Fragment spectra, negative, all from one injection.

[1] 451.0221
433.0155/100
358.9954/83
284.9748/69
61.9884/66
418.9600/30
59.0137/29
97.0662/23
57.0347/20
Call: No formula scored well. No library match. The spectrum may be mixed. RT = 1.2 min Energy setting: 30.

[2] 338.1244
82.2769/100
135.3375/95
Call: Tentative composition C16H20NO7-. A better scan would help confirm this. Much of the strong signal is not assigned to this ion. RT = 0.9 min Energy setting: 30.

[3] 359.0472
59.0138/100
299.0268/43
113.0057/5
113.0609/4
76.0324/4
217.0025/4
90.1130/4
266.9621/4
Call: Mass differences fit C2H4O2 to 299.0268. No formula scored well. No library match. RT = 1.5 min Energy setting: 30.

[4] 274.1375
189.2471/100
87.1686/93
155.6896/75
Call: The ion is C13H21O6-. The selected precursor is its M+1 isotope peak. The spectrum may be mixed. RT = 3.4 min Energy setting: 30.

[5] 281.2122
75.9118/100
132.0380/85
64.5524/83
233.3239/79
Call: Tentative composition C17H29O3-. This ion alone may not settle the call. The spectrum may be mixed. RT = 2.0 min Energy setting: 30.

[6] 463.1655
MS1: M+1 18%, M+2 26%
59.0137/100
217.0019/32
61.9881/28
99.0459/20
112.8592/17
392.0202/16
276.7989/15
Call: Formula candidates: C21H27N4O6S-, score 0.31. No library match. RT = 1.7 min Energy setting: 30.

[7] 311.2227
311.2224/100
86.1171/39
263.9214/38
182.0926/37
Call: Tentative composition C18H31O4-. A better scan would help confirm this. The spectrum may be mixed. RT = 4.0 min Energy setting: 30.

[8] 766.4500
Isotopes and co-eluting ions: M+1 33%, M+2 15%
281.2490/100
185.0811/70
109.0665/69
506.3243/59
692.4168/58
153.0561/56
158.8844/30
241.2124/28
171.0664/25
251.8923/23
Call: No formula scored well. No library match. RT = 3.4 min Energy setting: 30.

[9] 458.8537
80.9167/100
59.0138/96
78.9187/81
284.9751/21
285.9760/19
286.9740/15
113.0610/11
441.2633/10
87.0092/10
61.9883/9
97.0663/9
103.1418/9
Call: No formula scored well. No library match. The spectrum may be mixed. RT = 3.0 min Energy setting: 30.

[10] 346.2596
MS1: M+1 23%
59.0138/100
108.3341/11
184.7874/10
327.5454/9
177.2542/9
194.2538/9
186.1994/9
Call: The ion is C18H36NO5-. RT = 1.7 min Energy setting: 30.
Peak assignments: m/z 59.0138 C2H3O2-

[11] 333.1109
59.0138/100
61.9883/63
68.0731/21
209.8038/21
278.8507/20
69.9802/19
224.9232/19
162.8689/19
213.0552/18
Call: Tentative composition C15H22ClO6-. This ion alone may not settle the call. Much of the strong signal is not assigned to this ion. The spectrum may be mixed. RT = 0.7 min Energy setting: 30.

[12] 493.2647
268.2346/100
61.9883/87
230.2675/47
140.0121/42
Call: Tentative composition C23H41O11-. This ion alone may not settle the call. Much of the strong signal is not assigned to this ion. The spectrum may be mixed. RT = 2.7 min Energy setting: 30.

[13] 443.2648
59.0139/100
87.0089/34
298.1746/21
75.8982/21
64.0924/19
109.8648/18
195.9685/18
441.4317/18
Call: Tentative composition C23H39O8-. RT = 1.2 min Energy setting: 30.
Peak assignments: m/z 87.0089 C3H3O3-; m/z 59.0139 C2H3O2-

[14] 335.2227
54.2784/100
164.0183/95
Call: Tentative composition C20H31O4-. This ion alone may not settle the call. Much of the strong signal is not assigned to this ion. The spectrum may be mixed. RT = 2.0 min Energy setting: 30.

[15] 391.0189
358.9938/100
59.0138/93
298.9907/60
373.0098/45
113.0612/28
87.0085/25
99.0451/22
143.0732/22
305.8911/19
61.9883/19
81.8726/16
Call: Mass differences fit H2O to 373.0098, CH4O to 358.9938. Formula candidates: C14H16ClN2O5S2-, score 0.20. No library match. The spectrum may be mixed. RT = 1.2 min Energy setting: 30.

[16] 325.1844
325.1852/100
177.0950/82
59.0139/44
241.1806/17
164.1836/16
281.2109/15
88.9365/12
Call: Formula candidates: C18H29O3S-, score 0.34. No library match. The spectrum may be mixed. RT = 1.2 min Energy setting: 30.

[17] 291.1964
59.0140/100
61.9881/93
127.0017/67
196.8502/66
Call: Tentative composition C18H27O3-. This ion alone may not settle the call. Much of the strong signal is not assigned to this ion. The spectrum may be mixed. RT = 1.6 min Energy setting: 30.

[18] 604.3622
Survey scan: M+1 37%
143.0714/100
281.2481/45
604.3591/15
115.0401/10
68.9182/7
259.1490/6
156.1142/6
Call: No formula scored well. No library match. RT = 3.7 min Energy setting: 30.

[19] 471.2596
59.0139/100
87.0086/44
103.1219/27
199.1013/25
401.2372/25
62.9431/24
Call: No formula scored well. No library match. The spectrum may be mixed. RT = 2.7 min Energy setting: 30.

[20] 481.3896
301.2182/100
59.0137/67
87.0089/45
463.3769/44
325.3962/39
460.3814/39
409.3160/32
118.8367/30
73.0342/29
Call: Tentative composition C29H53O5-. RT = 3.6 min Energy setting: 30.

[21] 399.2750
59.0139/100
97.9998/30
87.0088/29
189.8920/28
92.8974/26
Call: Tentative composition C22H39O6-. The spectrum may be mixed. RT = 2.7 min Energy setting: 30.
Peak assignments: m/z 87.0088 C3H3O3-; m/z 59.0139 C2H3O2-

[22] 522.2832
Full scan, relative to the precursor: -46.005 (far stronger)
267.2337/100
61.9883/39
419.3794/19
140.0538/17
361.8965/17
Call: Tentative composition C24H45NO9P-. This ion alone may not settle the call. RT = 2.5 min Energy setting: 30.
Peak assignments: m/z 267.2337 C17H31O2-

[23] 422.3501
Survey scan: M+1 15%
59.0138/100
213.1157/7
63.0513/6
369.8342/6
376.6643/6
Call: No formula scored well. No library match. RT = 4.2 min Energy setting: 30.

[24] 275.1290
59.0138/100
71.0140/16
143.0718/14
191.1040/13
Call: Tentative composition C16H19O4-. A better scan would help confirm this. The spectrum may be mixed. RT = 0.8 min Energy setting: 30.
Peak assignments: m/z 143.0718 C7H11O3-; m/z 71.0140 C3H3O2-; m/z 59.0138 C2H3O2-

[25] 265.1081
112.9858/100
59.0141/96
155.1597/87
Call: Tentative composition C14H17O5-. This ion alone may not settle the call. The spectrum may be mixed. RT = 0.7 min Energy setting: 30.

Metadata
Source: Caenorhabditis elegans
Instrument: Thermo Orbitrap ID-X Tribrid
Material: whole worms (day 1 adults)
Time: day 1 adult
Method: negative mode lipidomics, C18
Medium: NGM plates with OP50, 51 mM NaCl
Genotype: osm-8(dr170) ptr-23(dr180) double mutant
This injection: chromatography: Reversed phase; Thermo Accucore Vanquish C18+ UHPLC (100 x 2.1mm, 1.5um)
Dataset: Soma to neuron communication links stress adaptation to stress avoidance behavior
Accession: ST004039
